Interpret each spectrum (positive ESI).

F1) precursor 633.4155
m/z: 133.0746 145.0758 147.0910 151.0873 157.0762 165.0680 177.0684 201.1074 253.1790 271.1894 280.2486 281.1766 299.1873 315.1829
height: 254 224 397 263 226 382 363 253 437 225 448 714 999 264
Tentative composition C40H57O6+. This ion alone may not settle the call. Some main peaks are unassigned, so the spectrum may be mixed. RT 4.6 min.

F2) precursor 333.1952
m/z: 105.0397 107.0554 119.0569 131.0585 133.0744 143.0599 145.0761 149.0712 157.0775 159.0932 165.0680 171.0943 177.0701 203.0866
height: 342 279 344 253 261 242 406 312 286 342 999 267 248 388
Fragments with one fitting formula: 143.0599 C9H7N2+. RT 4.7 min.

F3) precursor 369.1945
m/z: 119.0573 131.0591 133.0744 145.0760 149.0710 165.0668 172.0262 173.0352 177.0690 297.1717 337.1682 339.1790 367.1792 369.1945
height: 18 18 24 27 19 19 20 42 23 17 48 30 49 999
Precursor loses CH4O to 337.1682. RT 4.7 min.

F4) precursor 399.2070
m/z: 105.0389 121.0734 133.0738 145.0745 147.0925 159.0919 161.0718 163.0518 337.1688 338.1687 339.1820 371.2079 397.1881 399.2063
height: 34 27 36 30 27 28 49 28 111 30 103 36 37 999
No confident match or formula. RT 4.7 min.

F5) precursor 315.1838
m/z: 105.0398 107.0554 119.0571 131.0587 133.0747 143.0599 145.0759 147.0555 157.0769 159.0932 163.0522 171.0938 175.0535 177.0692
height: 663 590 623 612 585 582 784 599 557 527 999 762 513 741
Fragments with one fitting formula: 143.0599 C9H7N2+. RT 4.7 min.

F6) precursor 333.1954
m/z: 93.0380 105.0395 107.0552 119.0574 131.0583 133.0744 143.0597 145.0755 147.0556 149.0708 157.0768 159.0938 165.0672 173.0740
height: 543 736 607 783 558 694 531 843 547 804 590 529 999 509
No confident match or formula. RT 4.7 min.

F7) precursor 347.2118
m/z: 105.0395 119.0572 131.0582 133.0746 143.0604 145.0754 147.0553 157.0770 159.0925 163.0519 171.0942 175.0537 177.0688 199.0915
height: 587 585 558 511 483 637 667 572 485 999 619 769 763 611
Fragments with one fitting formula: 143.0604 C9H7N2+. RT 4.8 min.

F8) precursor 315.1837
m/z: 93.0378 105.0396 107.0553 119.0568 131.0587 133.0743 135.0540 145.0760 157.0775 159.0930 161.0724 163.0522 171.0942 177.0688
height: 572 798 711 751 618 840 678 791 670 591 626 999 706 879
Unassigned. RT 4.8 min.

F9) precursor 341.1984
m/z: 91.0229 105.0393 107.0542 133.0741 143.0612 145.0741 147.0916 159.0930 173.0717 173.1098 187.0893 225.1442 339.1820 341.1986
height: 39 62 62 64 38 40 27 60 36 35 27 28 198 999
No confident match or formula. RT 4.8 min.

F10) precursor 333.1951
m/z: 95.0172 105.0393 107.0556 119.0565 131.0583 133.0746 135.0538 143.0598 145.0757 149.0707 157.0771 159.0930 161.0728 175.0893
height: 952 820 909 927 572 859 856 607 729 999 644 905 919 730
Fragments with one fitting formula: 143.0598 C9H7N2+. RT 4.8 min.

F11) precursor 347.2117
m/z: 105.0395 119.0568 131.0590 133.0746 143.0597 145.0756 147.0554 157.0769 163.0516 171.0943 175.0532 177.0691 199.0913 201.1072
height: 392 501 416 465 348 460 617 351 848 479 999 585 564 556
No annotation. RT 4.8 min.

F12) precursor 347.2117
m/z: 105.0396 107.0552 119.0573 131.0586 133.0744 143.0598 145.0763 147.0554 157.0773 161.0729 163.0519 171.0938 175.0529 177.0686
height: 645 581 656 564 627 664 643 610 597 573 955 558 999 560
Fragments with one fitting formula: 143.0598 C9H7N2+. RT 4.9 min.

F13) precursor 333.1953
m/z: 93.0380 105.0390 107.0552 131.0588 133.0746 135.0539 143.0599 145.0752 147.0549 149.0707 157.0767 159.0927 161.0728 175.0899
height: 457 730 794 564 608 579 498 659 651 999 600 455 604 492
Fragments with one fitting formula: 143.0599 C9H7N2+. RT 4.9 min.

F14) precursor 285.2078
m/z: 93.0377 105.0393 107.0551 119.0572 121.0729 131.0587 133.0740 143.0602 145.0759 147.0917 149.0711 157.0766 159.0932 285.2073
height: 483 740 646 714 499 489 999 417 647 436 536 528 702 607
Fragments with one fitting formula: 143.0602 C9H7N2+. RT 4.9 min.

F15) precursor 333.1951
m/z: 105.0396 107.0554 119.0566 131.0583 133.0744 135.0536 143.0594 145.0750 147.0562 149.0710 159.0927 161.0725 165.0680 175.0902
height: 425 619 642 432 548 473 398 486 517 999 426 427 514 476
Not annotated. RT 4.9 min.

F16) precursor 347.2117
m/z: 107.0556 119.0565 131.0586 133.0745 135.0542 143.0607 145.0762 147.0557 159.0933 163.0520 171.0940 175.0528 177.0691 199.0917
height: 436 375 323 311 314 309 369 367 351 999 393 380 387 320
Fragments with one fitting formula: 143.0607 C9H7N2+. RT 4.9 min.

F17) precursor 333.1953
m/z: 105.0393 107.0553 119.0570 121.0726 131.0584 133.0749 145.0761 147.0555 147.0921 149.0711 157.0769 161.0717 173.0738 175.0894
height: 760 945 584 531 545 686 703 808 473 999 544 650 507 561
Unassigned. RT 4.9 min.

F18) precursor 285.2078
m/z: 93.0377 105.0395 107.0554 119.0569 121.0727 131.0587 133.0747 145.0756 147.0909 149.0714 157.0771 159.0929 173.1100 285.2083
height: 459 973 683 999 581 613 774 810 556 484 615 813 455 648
No annotation. RT 4.9 min.

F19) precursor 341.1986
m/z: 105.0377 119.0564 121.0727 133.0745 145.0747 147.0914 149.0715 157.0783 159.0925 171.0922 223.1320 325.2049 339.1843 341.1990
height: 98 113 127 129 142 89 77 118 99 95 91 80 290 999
Fragments with one fitting formula: 171.0922 C11H11N2+. RT 5.0 min.

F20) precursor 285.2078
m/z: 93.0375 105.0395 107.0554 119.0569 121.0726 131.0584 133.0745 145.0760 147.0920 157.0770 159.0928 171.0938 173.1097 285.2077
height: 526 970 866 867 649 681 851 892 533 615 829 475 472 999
Unknown. RT 5.0 min.

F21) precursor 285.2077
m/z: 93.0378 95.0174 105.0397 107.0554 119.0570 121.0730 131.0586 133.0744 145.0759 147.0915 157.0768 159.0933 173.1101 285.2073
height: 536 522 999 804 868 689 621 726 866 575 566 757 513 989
Unassigned. RT 5.0 min.

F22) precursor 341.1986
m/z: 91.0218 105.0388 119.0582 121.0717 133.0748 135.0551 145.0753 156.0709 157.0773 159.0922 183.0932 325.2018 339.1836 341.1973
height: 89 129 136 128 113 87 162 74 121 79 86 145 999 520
Unassigned. RT 5.0 min.

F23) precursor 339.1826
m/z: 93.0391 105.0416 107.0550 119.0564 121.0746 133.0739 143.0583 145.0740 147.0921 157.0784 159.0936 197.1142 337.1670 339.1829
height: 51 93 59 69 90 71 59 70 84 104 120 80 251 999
Unknown. RT 5.0 min.

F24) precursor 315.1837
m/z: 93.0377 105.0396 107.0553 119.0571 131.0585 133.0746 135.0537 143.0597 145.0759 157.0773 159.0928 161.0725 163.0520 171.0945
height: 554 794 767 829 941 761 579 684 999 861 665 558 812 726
Unassigned. RT 5.1 min.

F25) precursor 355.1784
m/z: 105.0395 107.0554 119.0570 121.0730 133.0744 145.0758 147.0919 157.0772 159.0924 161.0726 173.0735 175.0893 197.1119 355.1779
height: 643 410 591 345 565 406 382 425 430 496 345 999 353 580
Unassigned. RT 5.1 min.

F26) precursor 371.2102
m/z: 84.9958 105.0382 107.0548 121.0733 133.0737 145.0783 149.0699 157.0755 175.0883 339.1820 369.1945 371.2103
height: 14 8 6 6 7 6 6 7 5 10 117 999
Formula candidates: C18H32N2O4P+ 0.35. RT 5.1 min.

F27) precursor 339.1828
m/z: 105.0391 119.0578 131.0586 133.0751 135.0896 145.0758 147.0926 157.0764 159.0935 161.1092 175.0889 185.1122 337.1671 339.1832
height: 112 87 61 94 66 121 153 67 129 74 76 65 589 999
Formula candidates: C19H23N4O2+ 0.10. RT 5.1 min.

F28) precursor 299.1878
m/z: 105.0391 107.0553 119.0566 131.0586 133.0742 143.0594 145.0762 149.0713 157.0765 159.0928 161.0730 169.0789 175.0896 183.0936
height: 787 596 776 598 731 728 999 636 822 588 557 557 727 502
No confident match or formula. RT 5.1 min.

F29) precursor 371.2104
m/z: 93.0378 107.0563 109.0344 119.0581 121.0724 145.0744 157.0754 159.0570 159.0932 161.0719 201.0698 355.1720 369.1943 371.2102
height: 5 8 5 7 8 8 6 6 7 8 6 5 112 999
Formula candidates: C18H32N2O4P+ 0.17. RT 5.1 min.

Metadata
Organism: Sarcophyton glaucum
Acquired on: maXis
Material: soft coral tissue, dried
Method: C18 reverse phase, ESI positive, maXis
Latitude and longitude as deposited: 7.54 N, 134.47 E
Extract: dichloromethane-methanol (1:1)
Genotype: clade D
Dataset: Sarcophyton coral samples from Palau
Tags: coral
